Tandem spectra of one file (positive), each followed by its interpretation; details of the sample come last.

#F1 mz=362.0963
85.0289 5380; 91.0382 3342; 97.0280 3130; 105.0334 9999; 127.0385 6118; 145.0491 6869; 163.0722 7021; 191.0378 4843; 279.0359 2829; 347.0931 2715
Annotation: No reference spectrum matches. No confident formula. Fragments with one fitting formula: 85.0289 C4H5O2+. RT = 0.4 min

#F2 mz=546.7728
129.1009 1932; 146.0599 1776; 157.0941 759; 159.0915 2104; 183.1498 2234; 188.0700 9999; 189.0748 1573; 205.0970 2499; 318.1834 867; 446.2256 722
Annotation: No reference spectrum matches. No confident formula. Fragments with one fitting formula: 159.0915 C10H11N2+. RT = 3.6 min

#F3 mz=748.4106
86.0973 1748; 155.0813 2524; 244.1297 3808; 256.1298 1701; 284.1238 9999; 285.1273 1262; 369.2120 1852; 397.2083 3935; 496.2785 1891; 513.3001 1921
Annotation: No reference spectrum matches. No confident formula. RT = 3.6 min

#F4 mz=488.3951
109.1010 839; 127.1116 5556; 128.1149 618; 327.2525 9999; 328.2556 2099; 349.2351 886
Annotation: Tentative composition C27H54NO6+. RT = 9.7 min.
Peak assignments: 109.1010 C8H13+ | 127.1116 C8H15O+ | 327.2525 C19H35O4+

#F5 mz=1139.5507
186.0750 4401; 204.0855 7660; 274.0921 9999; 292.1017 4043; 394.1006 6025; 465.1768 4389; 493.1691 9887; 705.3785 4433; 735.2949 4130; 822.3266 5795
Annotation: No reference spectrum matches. No confident formula. RT = 3.7 min

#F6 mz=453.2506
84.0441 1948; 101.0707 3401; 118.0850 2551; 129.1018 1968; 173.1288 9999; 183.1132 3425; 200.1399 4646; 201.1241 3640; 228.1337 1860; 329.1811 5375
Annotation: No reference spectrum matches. No confident formula. Fragments with one fitting formula: 173.1288 C8H17N2O2+, 101.0707 C4H9N2O+, 84.0441 C4H6NO+. RT = 2.9 min

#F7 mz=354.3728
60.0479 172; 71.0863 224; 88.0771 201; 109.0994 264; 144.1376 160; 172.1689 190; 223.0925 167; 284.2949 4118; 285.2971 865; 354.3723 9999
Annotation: Ion C23H48NO+, likely [M+H]+ of C23H47NO; structure open. Class: Fatty Acyls. RT = 9.5 min.
Possible structures for C23H47NO [M+H]+ (probability): amylamine-C18:0, CCCCCCCCCCCCCCCCCC(=O)NCCCCC: 0.30 | N-(3-methylbutyl)octadecanamide, CCCCCCCCCCCCCCCCCC(=O)NCCC(C)C: 0.14 | CCCCCNC(=O)CCCCCCCCCCCCCCC(C)C (in silico): 0.05 | CCCCCCCCCCCCCCCCCC(=O)NCC(C)CC (in silico): 0.04 | other: 0.47
Peak assignments: 71.0863 C5H11+ | 172.1689 C10H22NO+ | 284.2949 C18H38NO+ | 354.3723 C23H48NO+ precursor

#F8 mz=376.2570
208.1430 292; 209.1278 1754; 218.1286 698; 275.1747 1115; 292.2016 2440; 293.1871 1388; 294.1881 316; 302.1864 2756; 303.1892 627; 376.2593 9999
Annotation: Likely CC(C)(C)C(=O)Nc1cc(NC(=O)C(C)(C)C)cc(NC(=O)C(C)(C)C)c1 (C21H33N3O3, [M+H]+). Class: Benzene and substituted derivatives. RT = 5.5 min.
Possible structures for C21H33N3O3 [M+H]+ (probability): CC(C)(C)C(=O)Nc1cc(NC(=O)C(C)(C)C)cc(NC(=O)C(C)(C)C)c1: 0.71 | other: 0.29
Peak assignments: 209.1278 C11H17N2O2+ | 218.1286 C12H16N3O+ | 275.1747 C16H23N2O2+ (*c1cc(NC(=O)C(C)(C)C)cc(NC(=O)C(C)(C)C)c1) | 292.2016 C16H26N3O2+ (*Nc1cc(NC(=O)C(C)(C)C)cc(NC(=O)C(C)(C)C)c1) | 293.1871 C16H25N2O3+ | 302.1864 C17H24N3O2+ | 376.2593 C21H34N3O3+ precursor

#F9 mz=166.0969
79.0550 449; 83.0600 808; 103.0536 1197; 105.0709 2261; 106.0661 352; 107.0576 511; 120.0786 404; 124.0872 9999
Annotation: Tentative composition C8H12N3O+. RT = 9.6 min.
Peak assignments: 79.0550 C6H7+ | 83.0600 C4H7N2+ | 124.0872 C6H10N3+

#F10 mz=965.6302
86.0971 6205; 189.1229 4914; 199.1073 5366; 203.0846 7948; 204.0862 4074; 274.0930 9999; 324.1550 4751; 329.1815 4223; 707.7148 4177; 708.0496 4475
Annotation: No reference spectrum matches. No confident formula. Fragments with one fitting formula: 86.0971 C5H12N+. RT = 4.3 min

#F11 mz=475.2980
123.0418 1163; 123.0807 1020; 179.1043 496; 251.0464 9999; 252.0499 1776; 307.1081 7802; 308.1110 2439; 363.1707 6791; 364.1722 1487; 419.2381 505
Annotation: Ion C28H44O4P+, likely [M+H]+ of C28H43O4P; structure open. Class: Organic phosphoric acids and derivatives. RT = 8.1 min.
Possible structures for C28H43O4P [M+H]+ (probability): bis(2,4-ditert-butylphenyl) hydrogen phosphate, CC(C)(C)c1ccc(OP(=O)(O)Oc2ccc(C(C)(C)C)cc2C(C)(C)C)c(C(C)(C)C)c1: 0.30 | bis(2,6-ditert-butylphenyl) hydrogen phosphate, CC(C)(C)c1cccc(C(C)(C)C)c1OP(=O)(O)Oc1c(C(C)(C)C)cccc1C(C)(C)C: 0.07 | CC(C)(C)CC(C)(C)c1ccc(OP(=O)(O)Oc2ccc(C(C)(C)CC(C)(C)C)cc2)cc1: 0.04 | bis(3,5-ditert-butylphenyl) hydrogen phosphate, CC(C)(C)c1cc(OP(=O)(O)Oc2cc(C(C)(C)C)cc(C(C)(C)C)c2)cc(C(C)(C)C)c1: 0.03 | other: 0.56
Peak assignments: 123.0807 C8H11O+ | 251.0464 C12H12O4P+ | 307.1081 C16H20O4P+ | 363.1707 C20H28O4P+

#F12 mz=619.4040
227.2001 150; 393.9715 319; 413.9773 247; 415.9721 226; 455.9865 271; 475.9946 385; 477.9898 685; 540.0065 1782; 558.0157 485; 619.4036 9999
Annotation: Tentative composition C30H60NaO11+. RT = 6.9 min

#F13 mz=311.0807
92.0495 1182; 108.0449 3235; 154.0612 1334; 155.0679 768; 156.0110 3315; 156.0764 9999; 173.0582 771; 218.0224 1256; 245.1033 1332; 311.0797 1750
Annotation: Likely Sulfadimethoxine, COc1cc(NS(=O)(=O)c2ccc(N)cc2)nc(OC)n1 (C12H14N4O4S, [M+H]+). Class: Benzene and substituted derivatives. RT = 3.8 min.
Possible structures for C12H14N4O4S [M+H]+ (probability): Sulfadimethoxine, COc1cc(NS(=O)(=O)c2ccc(N)cc2)nc(OC)n1: 0.79 | sulphamoprine, COc1cc(OC)nc(NS(=O)(=O)c2ccc(N)cc2)n1: 0.09 | Sulfadoxine, COc1ncnc(NS(=O)(=O)c2ccc(N)cc2)c1OC: 0.05 | other: 0.07
Peak assignments: 92.0495 C6H6N+ (*c1ccc(N)cc1) | 108.0449 C6H6NO+ | 154.0612 C6H8N3O2+ (*Nc1cc(OC)nc(OC)n1) | 156.0110 C6H6NO2S+ (*S(=O)(=O)c1ccc(N)cc1) | 156.0764 C6H10N3O2+ (*Nc1cc(OC)nc(OC)n1) | 218.0224 C6H8N3O4S+ (*S(=O)(=O)Nc1cc(OC)nc(OC)n1) | 245.1033 C12H13N4O2+ | 311.0797 C12H15N4O4S+ precursor

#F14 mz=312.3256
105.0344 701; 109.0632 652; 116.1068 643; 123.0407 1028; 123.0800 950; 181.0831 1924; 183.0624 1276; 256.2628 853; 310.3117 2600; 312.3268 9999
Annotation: Tentative composition C20H42NO+. A better scan would help confirm this. RT = 10.0 min

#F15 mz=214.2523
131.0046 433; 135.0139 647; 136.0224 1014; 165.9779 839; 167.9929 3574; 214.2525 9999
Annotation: Tentative composition C14H32N+. RT = 5.4 min

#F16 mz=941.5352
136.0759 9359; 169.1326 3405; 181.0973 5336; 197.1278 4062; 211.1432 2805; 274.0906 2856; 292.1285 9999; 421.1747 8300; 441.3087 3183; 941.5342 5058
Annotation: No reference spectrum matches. No confident formula. Fragments with one fitting formula: 136.0759 C8H10NO+. RT = 4.4 min

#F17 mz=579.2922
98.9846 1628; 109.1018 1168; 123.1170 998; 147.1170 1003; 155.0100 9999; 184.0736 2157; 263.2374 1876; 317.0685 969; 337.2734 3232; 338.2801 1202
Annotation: Tentative composition C27H48O11P+. RT = 6.2 min.
Peak assignments: 98.9846 H4O4P+ | 109.1018 C8H13+ | 123.1170 C9H15+ | 147.1170 C11H15+ | 155.0100 C3H8O5P+ | 184.0736 C9H12O4+• | 263.2374 C18H31O+ | 337.2734 C21H37O3+

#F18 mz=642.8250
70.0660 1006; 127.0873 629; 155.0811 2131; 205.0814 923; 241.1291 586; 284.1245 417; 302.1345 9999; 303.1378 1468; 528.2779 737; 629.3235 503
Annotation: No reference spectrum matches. No confident formula. Fragments with one fitting formula: 127.0873 C6H11N2O+, 70.0660 C4H8N+. RT = 3.2 min

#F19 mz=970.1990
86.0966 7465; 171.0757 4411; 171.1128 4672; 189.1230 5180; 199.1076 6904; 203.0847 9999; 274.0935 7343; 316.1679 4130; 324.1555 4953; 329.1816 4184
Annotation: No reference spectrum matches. No confident formula. Fragments with one fitting formula: 171.0757 C7H11N2O3+, 86.0966 C5H12N+. RT = 4.1 min

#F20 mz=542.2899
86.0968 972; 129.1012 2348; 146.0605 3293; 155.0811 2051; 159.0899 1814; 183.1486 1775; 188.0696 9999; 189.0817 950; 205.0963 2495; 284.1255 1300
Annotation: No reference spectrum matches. No confident formula. Fragments with one fitting formula: 86.0968 C5H12N+. RT = 3.6 min

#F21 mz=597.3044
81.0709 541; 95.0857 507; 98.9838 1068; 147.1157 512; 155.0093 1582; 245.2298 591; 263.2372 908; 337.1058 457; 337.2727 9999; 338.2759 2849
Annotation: A weak lead: LPI 18:2, C27H49O12P, [M+H]+. RT = 6.2 min.
Peak assignments: 81.0709 C6H9+ | 95.0857 C7H11+ | 98.9838 H4O4P+ | 263.2372 C18H31O+ | 337.1058 C13H22O8P+ | 337.2727 C21H37O3+

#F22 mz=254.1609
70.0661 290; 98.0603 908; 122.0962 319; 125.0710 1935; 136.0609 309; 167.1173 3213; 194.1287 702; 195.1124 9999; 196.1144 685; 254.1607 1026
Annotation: [M+H]+ of C11H19N5O2; a weak lead is Verpacamide A, NC(N)=NCCCC1NC(=O)C2CCCN2C1=O or something close to it. Class: Carboxylic acids and derivatives. RT = 0.4 min.
Possible structures for C11H19N5O2 [M+H]+ (probability): Verpacamide A, NC(N)=NCCCC1NC(=O)C2CCCN2C1=O: 0.68 | other: 0.32
Peak assignments: 98.0603 C5H8NO+ | 125.0710 C6H9N2O+ | 167.1173 C9H15N2O+ | 194.1287 C10H16N3O+ | 195.1124 C10H15N2O2+ | 254.1607 C11H20N5O2+ precursor

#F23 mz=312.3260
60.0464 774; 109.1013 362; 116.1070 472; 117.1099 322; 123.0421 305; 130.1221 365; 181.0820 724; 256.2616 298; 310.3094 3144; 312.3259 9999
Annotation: Ion C20H42NO+, likely [M+H]+ of C20H41NO; structure open. RT = 8.9 min

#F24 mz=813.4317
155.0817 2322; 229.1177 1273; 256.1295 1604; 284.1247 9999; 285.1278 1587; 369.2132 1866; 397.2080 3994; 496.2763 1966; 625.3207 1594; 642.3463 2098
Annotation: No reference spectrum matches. No confident formula. Fragments with one fitting formula: 155.0817 C7H11N2O2+. RT = 3.5 min

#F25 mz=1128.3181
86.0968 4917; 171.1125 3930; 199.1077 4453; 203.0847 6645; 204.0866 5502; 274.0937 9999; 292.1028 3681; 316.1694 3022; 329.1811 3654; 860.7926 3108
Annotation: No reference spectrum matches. No confident formula. Fragments with one fitting formula: 86.0968 C5H12N+. RT = 4.1 min

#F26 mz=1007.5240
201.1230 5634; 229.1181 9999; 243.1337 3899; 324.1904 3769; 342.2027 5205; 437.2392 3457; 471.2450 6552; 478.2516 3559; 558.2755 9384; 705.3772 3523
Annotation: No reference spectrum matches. No confident formula. RT = 3.7 min

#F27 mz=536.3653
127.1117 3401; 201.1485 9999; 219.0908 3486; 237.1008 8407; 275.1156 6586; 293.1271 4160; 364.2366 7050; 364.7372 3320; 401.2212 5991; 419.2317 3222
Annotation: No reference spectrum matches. No confident formula. RT = 7.7 min

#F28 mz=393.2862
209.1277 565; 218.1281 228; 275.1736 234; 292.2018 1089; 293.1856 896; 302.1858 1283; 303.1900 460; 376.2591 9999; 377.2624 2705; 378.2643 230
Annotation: [M+NH4]+ of C21H33N3O3; best candidate, uncertain: CC(C)(C)C(=O)Nc1cc(NC(=O)C(C)(C)C)cc(NC(=O)C(C)(C)C)c1. Class: Benzene and substituted derivatives. RT = 5.6 min.
Possible structures for C21H33N3O3 [M+NH4]+ (probability): CC(C)(C)C(=O)Nc1cc(NC(=O)C(C)(C)C)cc(NC(=O)C(C)(C)C)c1: 0.67 | N-[3,5-bis(2-methylbutanoylamino)phenyl]-2-methylbutanamide, CCC(C)C(=O)Nc1cc(NC(=O)C(C)CC)cc(NC(=O)C(C)CC)c1: 0.05 | other: 0.28
Peak assignments: 209.1277 C11H17N2O2+ | 292.2018 C16H26N3O2+ | 293.1856 C16H25N2O3+ | 376.2591 C21H34N3O3+

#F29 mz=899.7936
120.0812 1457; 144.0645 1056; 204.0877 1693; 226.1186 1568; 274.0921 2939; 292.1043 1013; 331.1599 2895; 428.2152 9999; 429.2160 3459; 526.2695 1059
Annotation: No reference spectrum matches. No confident formula. Fragments with one fitting formula: 120.0812 C8H10N+. RT = 3.8 min

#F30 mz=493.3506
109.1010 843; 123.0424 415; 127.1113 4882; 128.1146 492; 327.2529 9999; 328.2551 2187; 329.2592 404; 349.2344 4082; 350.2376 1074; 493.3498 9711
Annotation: Tentative composition C27H50NaO6+. RT = 9.7 min.
Peak assignments: 109.1010 C8H13+ | 123.0424 C5H8NaO2+ | 127.1113 C8H15O+ | 327.2529 C19H35O4+ | 349.2344 C19H34NaO4+ | 493.3498 C27H50NaO6+ precursor

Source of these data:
Organism or sample type: Homo sapiens
Acquired on: maXis
Study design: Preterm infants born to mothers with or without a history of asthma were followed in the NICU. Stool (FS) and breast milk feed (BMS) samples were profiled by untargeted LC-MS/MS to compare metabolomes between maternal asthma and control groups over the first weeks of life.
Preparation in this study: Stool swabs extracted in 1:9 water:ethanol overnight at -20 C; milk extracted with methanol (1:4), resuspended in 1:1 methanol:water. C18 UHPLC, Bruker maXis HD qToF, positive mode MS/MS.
This injection: method: C18 RP-UHPLC, positive mode, Bruker maXis; material: milk feed; clinical group: preterm infant
Data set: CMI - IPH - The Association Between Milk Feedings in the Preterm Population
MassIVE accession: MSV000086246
